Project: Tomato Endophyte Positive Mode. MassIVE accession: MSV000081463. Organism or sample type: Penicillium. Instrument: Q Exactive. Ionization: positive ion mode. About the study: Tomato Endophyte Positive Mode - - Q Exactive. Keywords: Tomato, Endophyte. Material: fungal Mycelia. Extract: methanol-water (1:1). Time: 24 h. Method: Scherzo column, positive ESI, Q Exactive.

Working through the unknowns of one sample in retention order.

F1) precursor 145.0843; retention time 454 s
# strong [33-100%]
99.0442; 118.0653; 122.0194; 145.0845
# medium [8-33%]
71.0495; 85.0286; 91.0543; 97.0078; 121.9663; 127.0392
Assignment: Best ion formula, uncertain: C10H10N+. The selected precursor is its M+1 isotope peak.

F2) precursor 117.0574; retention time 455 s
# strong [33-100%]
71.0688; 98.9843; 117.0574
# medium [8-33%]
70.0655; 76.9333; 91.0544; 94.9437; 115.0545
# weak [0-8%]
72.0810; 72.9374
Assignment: No confident formula. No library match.

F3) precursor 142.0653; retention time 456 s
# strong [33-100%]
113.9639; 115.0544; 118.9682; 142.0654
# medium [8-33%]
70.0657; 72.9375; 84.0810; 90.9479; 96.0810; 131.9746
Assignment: Composition C10H8N+; not identified further.

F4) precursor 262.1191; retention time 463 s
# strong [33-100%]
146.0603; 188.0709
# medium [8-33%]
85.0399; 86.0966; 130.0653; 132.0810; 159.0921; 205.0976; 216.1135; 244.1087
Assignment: [M+H]+ of C13H15N3O3; a weak lead is Glycyl-tryptophan, NCC(=O)NC(Cc1c[nH]c2ccccc12)C(=O)O or something close to it. Class: Carboxylic acids and derivatives.
Annotated peaks: 244.1087 C13H14N3O2+ (H2O lost); 216.1135 C12H14N3O+ (CH2O2 lost); 205.0976 C11H13N2O2+ (C2H3NO lost); 188.0709 C11H10NO2+ (C2H6N2O lost); 159.0921 C10H11N2+ (C3H5NO3 lost); 146.0603 C9H8NO+ (C4H8N2O2 lost); 132.0810 C9H10N+ (C4H6N2O3 lost); 130.0653 C9H8N+ (C4H8N2O3 lost); 86.0966 C5H12N+ (C8H4N2O3 lost); 85.0399 C3H5N2O+ (C10H11NO2 lost)
Ranked candidates for C13H15N3O3 [M+H]+: Glycyl-tryptophan, NCC(=O)NC(Cc1c[nH]c2ccccc12)C(=O)O, p=0.66; other, p=0.34

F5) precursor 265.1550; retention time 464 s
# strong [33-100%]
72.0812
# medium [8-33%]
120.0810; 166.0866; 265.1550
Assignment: Likely Valylphenylalanine, CC(C)C(N)C(=O)NC(Cc1ccccc1)C(=O)O or a close isomer (C14H20N2O3, [M+H]+). Class: Carboxylic acids and derivatives.
Annotated peaks: 265.1550 precursor; 166.0866 C9H12NO2+ (C5H9NO lost); 120.0810 C8H10N+ (C6H11NO3 lost); 72.0812 C4H10N+ (C10H11NO3 lost)
Ranked candidates for C14H20N2O3 [M+H]+: Valylphenylalanine, CC(C)C(N)C(=O)NC(Cc1ccccc1)C(=O)O, p=0.76; other, p=0.24

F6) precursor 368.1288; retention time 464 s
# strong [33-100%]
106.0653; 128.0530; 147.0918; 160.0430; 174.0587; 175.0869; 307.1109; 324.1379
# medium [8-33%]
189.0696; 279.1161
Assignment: [M+H]+ of C16H21N3O5S; a weak lead is CC1(C)SC(C(NC(=O)C(N)c2ccccc2)C(=O)O)NC1C(=O)O or something close to it. Class: Carboxylic acids and derivatives.
Annotated peaks: 324.1379 C15H22N3O3S+ (CO2 lost); 307.1109 C15H19N2O3S+ (CH3NO2 lost); 279.1161 C14H19N2O2S+ (C2H3NO3 lost); 175.0869 C10H11N2O+ (C6H11NO4S lost); 174.0587 C7H12NO2S+ (C9H10N2O3 lost); 160.0430 C6H10NO2S+; 147.0918 C9H11N2+; 128.0530 C6H10NS+; 106.0653 C7H8N+
Ranked candidates for C16H21N3O5S [M+H]+: CC1(C)SC(C(NC(=O)C(N)c2ccccc2)C(=O)O)NC1C(=O)O, p=0.60; other, p=0.40

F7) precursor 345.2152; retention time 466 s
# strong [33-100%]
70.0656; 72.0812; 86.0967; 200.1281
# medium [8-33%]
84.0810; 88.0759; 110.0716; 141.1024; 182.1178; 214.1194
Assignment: Ion C15H29N4O5+, likely [M+H]+ of C15H28N4O5; structure open.
Annotated peaks: 214.1194 C9H16N3O3+ (C6H13NO2 lost); 200.1281 C10H18NO3+ (C5H11N3O2 lost); 182.1178 C10H16NO2+ (C5H13N3O3 lost); 141.1024 C7H13N2O+; 110.0716 C5H8N3+; 88.0759 C4H10NO+; 86.0967 C5H12N+; 84.0810 C5H10N+; 72.0812 C4H10N+; 70.0656 C4H8N+
Ranked candidates for C15H28N4O5 [M+H]+: Val-Asn-Ile, CCC(C)C(NC(=O)C(CC(N)=O)NC(=O)C(N)C(C)C)C(=O)O, p=0.15; other, p=0.85

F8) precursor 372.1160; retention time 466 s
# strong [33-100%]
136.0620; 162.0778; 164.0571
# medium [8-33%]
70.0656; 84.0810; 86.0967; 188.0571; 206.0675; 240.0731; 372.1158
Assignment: Neutral losses: C5H8O4 to 240.0731. Formula candidates: C13H18N5O8+ (100% of fragment height). The first would be C13H17N5O8 as [M+H]+. If C13H18N5O8+: peaks explained: 240.0731 C8H10N5O4+, 206.0675 C8H8N5O2+, 188.0571 C8H6N5O+, 164.0571 C6H6N5O+, 162.0778 C7H8N5+, 136.0620 C5H6N5+, 86.0967 C5H12N+, 84.0810 C5H10N+, 70.0656 C4H8N+. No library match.

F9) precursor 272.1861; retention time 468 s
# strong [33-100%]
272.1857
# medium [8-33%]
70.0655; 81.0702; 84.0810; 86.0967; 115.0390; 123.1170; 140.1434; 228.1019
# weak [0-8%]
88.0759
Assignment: [M+H]+ of C14H25NO4; best candidate, uncertain: CC1(C)CC(OC(=O)CCCC(=O)O)CC(C)(C)N1.
Annotated peaks: 272.1857 precursor; 140.1434 C9H18N+ (C5H8O4 lost); 123.1170 C9H15+ (C5H11NO4 lost); 115.0390 C5H7O3+ (C9H19NO lost); 88.0759 C4H10NO+ (C10H16O3 lost); 86.0967 C5H12N+ (C9H14O4 lost); 84.0810 C5H10N+ (C9H16O4 lost); 81.0702 C6H9+ (C8H17NO4 lost); 70.0655 C4H8N+
Ranked candidates for C14H25NO4 [M+H]+: CC1(C)CC(OC(=O)CCCC(=O)O)CC(C)(C)N1, p=0.60; CC(CC(=O)OC1CC(C)(C)NC(C)(C)C1)C(=O)O, p=0.04; COC(=O)CCC(=O)OC1CC(C)(C)NC(C)(C)C1, p=0.03; other, p=0.33

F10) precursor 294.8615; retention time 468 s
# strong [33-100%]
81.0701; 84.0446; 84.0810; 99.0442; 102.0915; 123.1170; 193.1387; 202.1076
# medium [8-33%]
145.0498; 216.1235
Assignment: Fragments with one fitting formula: 84.0810 C5H10N+, 84.0446 C4H6NO+, 81.0701 C6H9+. Possible markers: 84.0810 (lysine or pipecolate immonium), 84.0446 (glutamate or glutamine fragment). No confident formula. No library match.

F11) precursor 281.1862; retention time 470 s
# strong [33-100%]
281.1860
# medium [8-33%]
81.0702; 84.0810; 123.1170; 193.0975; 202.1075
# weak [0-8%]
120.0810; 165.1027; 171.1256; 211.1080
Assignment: Best ion formula, uncertain: C15H25N2O3+.
Annotated peaks: 281.1860 precursor; 211.1080 C10H15N2O3+ (C5H10 lost); 193.0975 C10H13N2O2+ (C5H12O lost); 165.1027 C9H13N2O+ (C6H12O2 lost); 123.1170 C9H15+ (C6H10N2O3 lost); 120.0810 C8H10N+ (C7H15NO3 lost); 84.0810 C5H10N+ (C10H15NO3 lost); 81.0702 C6H9+

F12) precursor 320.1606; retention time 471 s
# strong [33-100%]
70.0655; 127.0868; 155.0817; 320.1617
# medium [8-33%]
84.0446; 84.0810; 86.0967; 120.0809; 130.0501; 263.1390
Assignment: [M+H]+ of C16H21N3O4; a weak lead is Gly-Phe-Pro, NCC(=O)NC(Cc1ccccc1)C(=O)N1CCCC1C(=O)O or something close to it.
Annotated peaks: 320.1617 precursor; 263.1390 C14H19N2O3+ (C2H3NO lost); 155.0817 C7H11N2O2+ (C9H11NO2 lost); 130.0501 C5H8NO3+ (C11H14N2O lost); 127.0868 C6H11N2O+ (C10H11NO3 lost); 120.0809 C8H10N+; 86.0967 C5H12N+; 84.0810 C5H10N+; 84.0446 C4H6NO+; 70.0655 C4H8N+
Ranked candidates for C16H21N3O4 [M+H]+: Gly-Phe-Pro, NCC(=O)NC(Cc1ccccc1)C(=O)N1CCCC1C(=O)O, p=0.34; Gly-Pro-Phe, NCC(=O)N1CCCC1C(=O)NC(Cc1ccccc1)C(=O)O, p=0.15; other, p=0.51

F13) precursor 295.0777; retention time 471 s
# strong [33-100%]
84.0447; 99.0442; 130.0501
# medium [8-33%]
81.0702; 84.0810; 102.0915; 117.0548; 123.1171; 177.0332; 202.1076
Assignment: Best ion formula, uncertain: C10H19N2O4S2+. The call may need more than this one scan.
Annotated peaks: 202.1076 C9H16NO4+ (CH3NS2 lost); 177.0332 C5H9N2O3S+ (C5H10OS lost); 130.0501 C5H8NO3+ (C5H11NOS2 lost); 123.1171 C9H15+ (CH4N2O4S2 lost); 117.0548 C5H9O3+ (C5H10N2OS2 lost); 102.0915 C5H12NO+ (C5H7NO3S2 lost); 99.0442 C5H7O2+ (C5H12N2O2S2 lost); 84.0810 C5H10N+; 84.0447 C4H6NO+; 81.0702 C6H9+
Ranked candidates for C10H18N2O4S2 [M+H]+: CCC(C)C1=NC(C(=O)NCCS(=O)(=O)O)CS1, p=0.21; other, p=0.79

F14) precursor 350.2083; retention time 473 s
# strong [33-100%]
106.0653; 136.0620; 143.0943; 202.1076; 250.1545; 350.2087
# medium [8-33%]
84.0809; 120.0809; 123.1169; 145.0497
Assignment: Ion C18H28N3O4+, likely [M+H]+ of C18H27N3O4; structure open. This scan alone may not settle the call.
Annotated peaks: 350.2087 precursor; 250.1545 C13H20N3O2+ (C5H8O2 lost); 202.1076 C9H16NO4+ (C9H12N2 lost); 145.0497 C6H9O4+; 123.1169 C9H15+; 120.0809 C8H10N+; 106.0653 C7H8N+; 84.0809 C5H10N+
Ranked candidates for C18H27N3O4 [M+H]+: Phe-Ile-Ala, CCC(C)C(NC(=O)C(N)Cc1ccccc1)C(=O)NC(C)C(=O)O, p=0.05; Leu-Phe-Ala, CC(C)CC(N)C(=O)NC(Cc1ccccc1)C(=O)NC(C)C(=O)O, p=0.04; Ile-Phe-Ala, CCC(C)C(N)C(=O)NC(Cc1ccccc1)C(=O)NC(C)C(=O)O, p=0.03; other, p=0.88

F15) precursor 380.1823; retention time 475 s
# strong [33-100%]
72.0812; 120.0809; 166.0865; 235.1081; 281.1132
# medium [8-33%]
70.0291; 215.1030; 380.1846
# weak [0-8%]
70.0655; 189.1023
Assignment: [M+H]+ of C18H25N3O6; a weak lead is Val-Asp-Phe, CC(C)C(N)C(=O)NC(CC(=O)O)C(=O)NC(Cc1ccccc1)C(=O)O or something close to it. Class: Polypeptides.
Annotated peaks: 380.1846 precursor; 281.1132 C13H17N2O5+ (C5H9NO lost); 235.1081 C12H15N2O3+ (C6H11NO3 lost); 215.1030 C9H15N2O4+ (C9H11NO2 lost); 166.0865 C9H12NO2+; 120.0809 C8H10N+; 72.0812 C4H10N+; 70.0655 C4H8N+; 70.0291 C3H4NO+
Ranked candidates for C18H25N3O6 [M+H]+: Val-Asp-Phe, CC(C)C(N)C(=O)NC(CC(=O)O)C(=O)NC(Cc1ccccc1)C(=O)O, p=0.54; other, p=0.46

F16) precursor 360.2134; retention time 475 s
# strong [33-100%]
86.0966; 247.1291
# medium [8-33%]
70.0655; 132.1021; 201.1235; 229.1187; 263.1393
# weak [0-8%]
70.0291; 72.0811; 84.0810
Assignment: [M+H]+ of C16H29N3O6; a weak lead is Leu-Asp-Ile, CCC(C)C(NC(=O)C(CC(=O)O)NC(=O)C(N)CC(C)C)C(=O)O or something close to it.
Annotated peaks: 263.1393 C14H19N2O3+ (C2H11NO3 lost); 247.1291 C10H19N2O5+ (C6H11NO lost); 229.1187 C10H17N2O4+ (C6H13NO2 lost); 201.1235 C9H17N2O3+ (C7H13NO3 lost); 132.1021 C6H14NO2+; 86.0966 C5H12N+; 84.0810 C5H10N+; 72.0811 C4H10N+; 70.0655 C4H8N+; 70.0291 C3H4NO+
Ranked candidates for C16H29N3O6 [M+H]+: Ile-Asp-Ile, CCC(C)C(N)C(=O)NC(CC(=O)O)C(=O)NC(C(=O)O)C(C)CC, p=0.13; Leu-Asp-Ile, CCC(C)C(NC(=O)C(CC(=O)O)NC(=O)C(N)CC(C)C)C(=O)O, p=0.08; Ile-Asp-Leu, CCC(C)C(N)C(=O)NC(CC(=O)O)C(=O)NC(CC(C)C)C(=O)O, p=0.06; Leu-Asp-Leu, CC(C)CC(N)C(=O)NC(CC(=O)O)C(=O)NC(CC(C)C)C(=O)O, p=0.06; other, p=0.67

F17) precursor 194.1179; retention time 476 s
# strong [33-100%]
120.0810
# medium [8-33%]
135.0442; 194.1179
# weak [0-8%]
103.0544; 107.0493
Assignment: [M+H]+ of C11H15NO2; best candidate, uncertain: Ethyl L-phenylalanate, CCOC(=O)C(N)Cc1ccccc1.
Annotated peaks: 194.1179 precursor; 135.0442 C8H7O2+ (C3H9N lost); 120.0810 C8H10N+ (C3H6O2 lost)
Ranked candidates for C11H15NO2 [M+H]+: Ethyl L-phenylalanate, CCOC(=O)C(N)Cc1ccccc1, p=0.62; other, p=0.38

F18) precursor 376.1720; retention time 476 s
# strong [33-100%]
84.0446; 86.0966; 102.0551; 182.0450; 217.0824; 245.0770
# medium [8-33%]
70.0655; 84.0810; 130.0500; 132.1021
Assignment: [M+H]+ of C15H25N3O8; a weak lead is Asp-Glu-Leu, CC(C)CC(NC(=O)C(CCC(=O)O)NC(=O)C(N)CC(=O)O)C(=O)O or something close to it.
Annotated peaks: 245.0770 C9H13N2O6+ (C6H13NO2 lost); 217.0824 C8H13N2O5+ (C7H13NO3 lost); 182.0450 C8H8NO4+ (C7H18N2O4 lost); 132.1021 C6H14NO2+; 130.0500 C5H8NO3+; 102.0551 C4H8NO2+; 86.0966 C5H12N+; 84.0810 C5H10N+; 84.0446 C4H6NO+; 70.0655 C4H8N+
Ranked candidates for C15H25N3O8 [M+H]+: Asp-Glu-Ile, CCC(C)C(NC(=O)C(CCC(=O)O)NC(=O)C(N)CC(=O)O)C(=O)O, p=0.09; Asp-Glu-Leu, CC(C)CC(NC(=O)C(CCC(=O)O)NC(=O)C(N)CC(=O)O)C(=O)O, p=0.08; other, p=0.83

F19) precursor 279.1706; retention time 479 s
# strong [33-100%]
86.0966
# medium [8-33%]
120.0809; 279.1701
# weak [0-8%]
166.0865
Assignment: [M+H]+ of C15H22N2O3; a weak lead is H-Leu-Phe-OH, CC(C)CC(N)C(=O)NC(Cc1ccccc1)C(=O)O or something close to it. Class: Carboxylic acids and derivatives.
Annotated peaks: 279.1701 precursor; 166.0865 C9H12NO2+ (C6H11NO lost); 120.0809 C8H10N+ (C7H13NO3 lost); 86.0966 C5H12N+ (C10H11NO3 lost)
Ranked candidates for C15H22N2O3 [M+H]+: H-Leu-Phe-OH, CC(C)CC(N)C(=O)NC(Cc1ccccc1)C(=O)O, p=0.53; H-Ile-Phe, CCC(C)C(N)C(=O)NC(Cc1ccccc1)C(=O)O, p=0.06; other, p=0.41

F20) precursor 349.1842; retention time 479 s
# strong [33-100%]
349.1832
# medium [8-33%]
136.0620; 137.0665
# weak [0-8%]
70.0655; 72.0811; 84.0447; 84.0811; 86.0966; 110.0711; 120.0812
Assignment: Fragments with one fitting formula: 136.0620 C5H6N5+, 120.0812 C8H10N+, 110.0711 C5H8N3+, 86.0966 C5H12N+, 84.0811 C5H10N+, 84.0447 C4H6NO+, 72.0811 C4H10N+, 70.0655 C4H8N+. Possible markers: 136.0620 (protonated adenine), 86.0966 (leucine or isoleucine immonium), 84.0811 (lysine or pipecolate immonium). No confident formula. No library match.

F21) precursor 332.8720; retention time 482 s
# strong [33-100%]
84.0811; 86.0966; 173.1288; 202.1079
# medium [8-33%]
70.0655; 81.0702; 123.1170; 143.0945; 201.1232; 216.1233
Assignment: Fragments with one fitting formula: 123.1170 C9H15+, 86.0966 C5H12N+, 84.0811 C5H10N+, 81.0702 C6H9+, 70.0655 C4H8N+. Possible markers: 86.0966 (leucine or isoleucine immonium), 84.0811 (lysine or pipecolate immonium), 70.0655 (proline immonium). No confident formula. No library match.

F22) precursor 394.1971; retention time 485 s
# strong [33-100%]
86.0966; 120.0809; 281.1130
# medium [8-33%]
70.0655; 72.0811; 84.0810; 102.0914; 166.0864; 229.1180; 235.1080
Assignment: [M+H]+ of C19H27N3O6; a weak lead is Leu-Asp-Phe, CC(C)CC(N)C(=O)NC(CC(=O)O)C(=O)NC(Cc1ccccc1)C(=O)O or something close to it.
Annotated peaks: 281.1130 C13H17N2O5+ (C6H11NO lost); 235.1080 C12H15N2O3+ (C7H13NO3 lost); 229.1180 C10H17N2O4+ (C9H11NO2 lost); 166.0864 C9H12NO2+; 120.0809 C8H10N+; 102.0914 C5H12NO+; 86.0966 C5H12N+; 84.0810 C5H10N+; 72.0811 C4H10N+; 70.0655 C4H8N+

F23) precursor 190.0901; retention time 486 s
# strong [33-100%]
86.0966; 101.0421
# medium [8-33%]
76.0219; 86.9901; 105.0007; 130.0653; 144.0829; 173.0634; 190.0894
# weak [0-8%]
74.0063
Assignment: [M+H]+ of C8H15NO2S; best candidate, uncertain: 2-(2-methylpropyl)-1,3-thiazolidine-4-carboxylic acid, CC(C)CC1NC(C(=O)O)CS1. Class: Carboxylic acids and derivatives.
Annotated peaks: 190.0894 precursor; 173.0634 C8H13O2S+ (NH3 lost); 105.0007 C3H5O2S+ (C5H11N lost); 101.0421 C5H9S+ (C3H7NO2 lost); 86.9901 C3H3OS+ (C5H13NO lost); 86.0966 C5H12N+ (C3H4O2S lost); 76.0219 C2H6NS+ (C6H10O2 lost); 74.0063 C2H4NS+ (C6H12O2 lost)
Ranked candidates for C8H15NO2S [M+H]+: 2-(2-methylpropyl)-1,3-thiazolidine-4-carboxylic acid, CC(C)CC1NC(C(=O)O)CS1, p=0.65; 2-butan-2-yl-1,3-thiazolidine-4-carboxylic acid, CCC(C)C1NC(C(=O)O)CS1, p=0.05; other, p=0.30

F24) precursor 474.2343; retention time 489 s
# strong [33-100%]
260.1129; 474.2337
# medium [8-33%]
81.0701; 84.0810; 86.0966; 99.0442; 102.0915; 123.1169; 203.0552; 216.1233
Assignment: Best ion formula, uncertain: C22H36NO10+.
Annotated peaks: 474.2337 precursor; 260.1129 C11H18NO6+; 216.1233 C10H18NO4+; 203.0552 C8H11O6+; 123.1169 C9H15+; 102.0915 C5H12NO+; 99.0442 C5H7O2+; 86.0966 C5H12N+; 84.0810 C5H10N+; 81.0701 C6H9+

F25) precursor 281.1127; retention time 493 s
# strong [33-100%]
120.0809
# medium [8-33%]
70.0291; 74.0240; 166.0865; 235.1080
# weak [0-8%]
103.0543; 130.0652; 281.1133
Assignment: [M+H]+ of C13H16N2O5; best candidate, uncertain: beta-aspartyl-phenylalanine, NC(CC(=O)NC(Cc1ccccc1)C(=O)O)C(=O)O.
Annotated peaks: 281.1133 precursor; 235.1080 C12H15N2O3+ (CH2O2 lost); 166.0865 C9H12NO2+ (C4H5NO3 lost); 120.0809 C8H10N+ (C5H7NO5 lost); 74.0240 C2H4NO2+; 70.0291 C3H4NO+
Ranked candidates for C13H16N2O5 [M+H]+: beta-aspartyl-phenylalanine, NC(CC(=O)NC(Cc1ccccc1)C(=O)O)C(=O)O, p=0.62; Asp-Phe, NC(CC(=O)O)C(=O)NC(Cc1ccccc1)C(=O)O, p=0.05; other, p=0.33

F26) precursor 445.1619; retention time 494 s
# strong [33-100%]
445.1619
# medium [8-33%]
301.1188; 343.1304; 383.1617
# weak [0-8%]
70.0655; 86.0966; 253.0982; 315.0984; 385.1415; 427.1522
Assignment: Reads as metal adduct ion.

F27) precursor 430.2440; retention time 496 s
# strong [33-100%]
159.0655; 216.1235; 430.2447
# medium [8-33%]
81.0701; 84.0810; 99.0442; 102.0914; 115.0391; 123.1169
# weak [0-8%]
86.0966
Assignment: [M+H]+ of C21H35NO8, probably COC(=O)CCC(=O)OCCN1C(C)(C)CC(OC(=O)CCC(=O)OC)CC1(C)C. Class: Carboxylic acids and derivatives.
Annotated peaks: 430.2447 precursor; 216.1235 C10H18NO4+; 159.0655 C7H11O4+; 123.1169 C9H15+; 115.0391 C5H7O3+; 102.0914 C5H12NO+; 99.0442 C5H7O2+; 86.0966 C5H12N+; 84.0810 C5H10N+ tetrahydropyridinium (piperidine type); 81.0701 C6H9+
Ranked candidates for C21H35NO8 [M+H]+: COC(=O)CCC(=O)OCCN1C(C)(C)CC(OC(=O)CCC(=O)OC)CC1(C)C, p=0.77; other, p=0.23

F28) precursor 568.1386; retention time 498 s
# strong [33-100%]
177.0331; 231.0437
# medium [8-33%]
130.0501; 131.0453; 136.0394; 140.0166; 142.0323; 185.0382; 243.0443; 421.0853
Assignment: Best ion formula, uncertain: C19H30N5O11S2+. Another ion of the same compound would help confirm this.
Annotated peaks: 142.0323 C6H8NOS+; 140.0166 C6H6NOS+; 136.0394 C7H6NO2+; 131.0453 C4H7N2O3+; 130.0501 C5H8NO3+

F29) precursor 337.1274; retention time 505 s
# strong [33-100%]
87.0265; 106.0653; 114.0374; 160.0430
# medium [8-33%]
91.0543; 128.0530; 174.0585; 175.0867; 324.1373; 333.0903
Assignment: Fragments with one fitting formula: 106.0653 C7H8N+, 91.0543 C7H7+. No confident formula. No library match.

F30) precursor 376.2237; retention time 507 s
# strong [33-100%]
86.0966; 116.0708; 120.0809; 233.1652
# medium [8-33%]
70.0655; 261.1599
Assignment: [M+H]+ of C20H29N3O4; a weak lead is Leu-Phe-Pro, CC(C)CC(N)C(=O)NC(Cc1ccccc1)C(=O)N1CCCC1C(=O)O or something close to it. Class: Carboxylic acids and derivatives.
Annotated peaks: 261.1599 C15H21N2O2+ (C5H9NO2 lost); 233.1652 C14H21N2O+ (C6H9NO3 lost); 120.0809 C8H10N+; 116.0708 C5H10NO2+; 86.0966 C5H12N+; 70.0655 C4H8N+
Ranked candidates for C20H29N3O4 [M+H]+: Leu-Phe-Pro, CC(C)CC(N)C(=O)NC(Cc1ccccc1)C(=O)N1CCCC1C(=O)O, p=0.25; Ile-Phe-Pro, CCC(C)C(N)C(=O)NC(Cc1ccccc1)C(=O)N1CCCC1C(=O)O, p=0.09; Phe-Leu-Pro, CC(C)CC(NC(=O)C(N)Cc1ccccc1)C(=O)N1CCCC1C(=O)O, p=0.04; Phe-Ile-Pro, CCC(C)C(NC(=O)C(N)Cc1ccccc1)C(=O)N1CCCC1C(=O)O, p=0.04; other, p=0.58

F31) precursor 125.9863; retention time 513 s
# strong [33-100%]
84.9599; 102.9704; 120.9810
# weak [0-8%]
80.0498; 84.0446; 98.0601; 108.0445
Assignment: Likely calcium adduct ion: CaC3H4NO2+.

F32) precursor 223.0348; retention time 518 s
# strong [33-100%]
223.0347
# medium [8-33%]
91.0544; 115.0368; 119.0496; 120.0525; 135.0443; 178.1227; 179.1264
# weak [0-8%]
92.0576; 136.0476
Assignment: Best ion formula, uncertain: C5H13NaO6P+. This scan alone may not settle the call.

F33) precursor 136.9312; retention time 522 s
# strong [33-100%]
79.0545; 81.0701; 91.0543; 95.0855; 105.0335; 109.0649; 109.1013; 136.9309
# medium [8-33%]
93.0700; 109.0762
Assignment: No confident formula. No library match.

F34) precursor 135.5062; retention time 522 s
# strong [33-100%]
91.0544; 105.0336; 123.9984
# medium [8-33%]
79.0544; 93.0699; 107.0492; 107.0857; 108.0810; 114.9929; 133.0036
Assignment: No confident formula. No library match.
